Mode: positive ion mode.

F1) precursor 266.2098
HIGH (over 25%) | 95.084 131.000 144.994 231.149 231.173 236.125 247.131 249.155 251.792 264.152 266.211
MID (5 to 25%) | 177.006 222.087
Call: Best ion formula, uncertain: C14H29NNaO2+. Another ion of the same compound would help confirm this. RT 5.4 min.

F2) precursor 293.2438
HIGH (over 25%) | 160.134 [C8H18NO2+ (loss of C6H15NO2)] 293.243 [C14H33N2O4+ (precursor)]
MID (5 to 25%) | 87.123 115.033 127.029 130.052 137.923 140.105 142.121 [C8H16NO+ (loss of C6H17NO3)] 143.125 148.839 156.080 158.971 159.862 161.138 209.106 226.952 283.717 291.168
LOW (up to 5%) | 162.977 262.753
Call: [M+H]+ of C14H32N2O4; probably Edetol, CC(O)CN(CCN(CC(C)O)CC(C)O)CC(C)O or a near isomer. RT 10.1 min.
Chance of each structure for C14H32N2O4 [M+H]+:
  Edetol, CC(O)CN(CCN(CC(C)O)CC(C)O)CC(C)O, p=47%
  OCCCN(CCCO)CCN(CCCO)CCCO, p=10%
  other, p=43%

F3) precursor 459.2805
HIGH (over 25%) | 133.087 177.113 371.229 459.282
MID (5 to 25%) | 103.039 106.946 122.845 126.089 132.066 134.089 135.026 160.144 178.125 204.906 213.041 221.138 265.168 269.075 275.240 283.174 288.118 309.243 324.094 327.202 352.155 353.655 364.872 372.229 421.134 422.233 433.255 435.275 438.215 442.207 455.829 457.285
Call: [M+H]+ of C20H42O11; best candidate, uncertain: decaethylene glycol, OCCOCCOCCOCCOCCOCCOCCOCCOCCOCCO. Some main peaks are unassigned, so the spectrum may be mixed. RT 2.7 min.

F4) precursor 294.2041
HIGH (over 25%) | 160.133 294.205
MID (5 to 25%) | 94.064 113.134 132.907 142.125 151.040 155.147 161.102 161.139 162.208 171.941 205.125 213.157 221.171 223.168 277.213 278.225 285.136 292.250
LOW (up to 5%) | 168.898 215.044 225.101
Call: Best ion formula, uncertain: C15H29NNaO3+. Another ion of the same compound would help confirm this. RT 5.8 min.

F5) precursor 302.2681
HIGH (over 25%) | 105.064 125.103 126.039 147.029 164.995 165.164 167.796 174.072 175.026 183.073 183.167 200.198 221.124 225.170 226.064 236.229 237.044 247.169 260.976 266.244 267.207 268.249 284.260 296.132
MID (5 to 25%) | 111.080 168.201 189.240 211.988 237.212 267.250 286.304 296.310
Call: Best ion formula, uncertain: C17H36NO3+. This scan alone may not settle the call. Some main peaks are unassigned, so the spectrum may be mixed. RT 4.6 min.

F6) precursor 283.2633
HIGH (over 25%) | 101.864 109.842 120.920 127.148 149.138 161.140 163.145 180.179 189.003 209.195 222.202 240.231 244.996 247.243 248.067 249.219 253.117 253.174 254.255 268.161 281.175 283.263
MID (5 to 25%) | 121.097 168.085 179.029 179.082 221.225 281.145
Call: Best ion formula, uncertain: C18H35O2+. Another ion of the same compound would help confirm this. Some main peaks are unassigned, so the spectrum may be mixed. RT 6.7 min.

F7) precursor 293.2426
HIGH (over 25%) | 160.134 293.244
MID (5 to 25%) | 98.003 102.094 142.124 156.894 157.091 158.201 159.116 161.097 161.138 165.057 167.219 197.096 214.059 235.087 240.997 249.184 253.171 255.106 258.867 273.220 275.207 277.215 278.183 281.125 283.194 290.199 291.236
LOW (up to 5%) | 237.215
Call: [M+H]+ of C14H32N2O4; best candidate, uncertain: Edetol, CC(O)CN(CCN(CC(C)O)CC(C)O)CC(C)O. RT 5.1 min.

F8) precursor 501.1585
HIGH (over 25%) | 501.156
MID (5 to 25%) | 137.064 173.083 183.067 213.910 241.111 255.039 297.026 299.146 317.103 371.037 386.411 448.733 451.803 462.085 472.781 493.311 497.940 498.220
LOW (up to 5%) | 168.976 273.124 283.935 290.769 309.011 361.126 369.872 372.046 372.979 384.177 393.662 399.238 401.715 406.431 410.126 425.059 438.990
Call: Best ion formula, uncertain: C20H30NaO13+. Another ion of the same compound would help confirm this. RT 2.1 min.

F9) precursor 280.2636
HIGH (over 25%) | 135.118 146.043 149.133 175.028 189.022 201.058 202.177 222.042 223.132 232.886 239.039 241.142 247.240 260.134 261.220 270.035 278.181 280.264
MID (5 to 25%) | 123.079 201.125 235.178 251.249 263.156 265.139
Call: Best ion formula, uncertain: C18H34NO+. Another ion of the same compound would help confirm this. Some main peaks are unassigned, so the spectrum may be mixed. RT 4.9 min.

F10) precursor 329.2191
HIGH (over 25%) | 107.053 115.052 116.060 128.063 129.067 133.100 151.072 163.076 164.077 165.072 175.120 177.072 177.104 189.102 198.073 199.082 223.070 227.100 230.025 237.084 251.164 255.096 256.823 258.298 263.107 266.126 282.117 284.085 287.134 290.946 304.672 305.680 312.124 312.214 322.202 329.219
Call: Best ion formula, uncertain: C15H29N4O4+. The call may need more than this one scan. Some main peaks are unassigned, so the spectrum may be mixed. RT 2.9 min.

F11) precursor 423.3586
HIGH (over 25%) | 320.294 [C21H38NO+ (loss of C4H9NO2)] 423.359 [C25H47N2O3+ (precursor)]
MID (5 to 25%) | 321.296 322.295 409.315
LOW (up to 5%) | 92.859 107.011 109.099 135.123 147.007 175.097 177.165 235.181 [C14H23N2O+ (loss of C11H24O2)] 246.234 248.096 256.067 263.247 274.175 283.177 285.026 297.222 303.852 312.207 315.169 317.167 318.757 320.194 320.379 351.214 360.155 361.205 361.671 384.228 389.269 421.199 421.262
Call: Best ion formula, uncertain: C25H47N2O3+. RT 5.7 min.
Chance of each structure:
  CCCCCCC(O)CC=CCCCCCCCC(=O)NCCC[N+](C)(C)CC(=O)[O-] as [M+H-H2O]+, p=38%
  CCCCCC=CCC=CCCCCCCCC(=O)NCCC[N+](C)(C)CC(=O)[O-] as [M+H]+, p=7%
  other, p=55%

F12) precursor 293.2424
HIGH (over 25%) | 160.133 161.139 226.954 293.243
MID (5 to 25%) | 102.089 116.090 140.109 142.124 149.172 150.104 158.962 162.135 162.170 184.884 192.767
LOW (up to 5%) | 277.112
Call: Likely Edetol, CC(O)CN(CCN(CC(C)O)CC(C)O)CC(C)O (C14H32N2O4, [M+H]+). RT 10.1 min.

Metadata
Species: Homo sapiens
Acquired on: maXis
Method: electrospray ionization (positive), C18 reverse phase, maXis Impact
Clinical group: healthy
Extract: ethanol-water (1:1)
Material: skin swab
Project: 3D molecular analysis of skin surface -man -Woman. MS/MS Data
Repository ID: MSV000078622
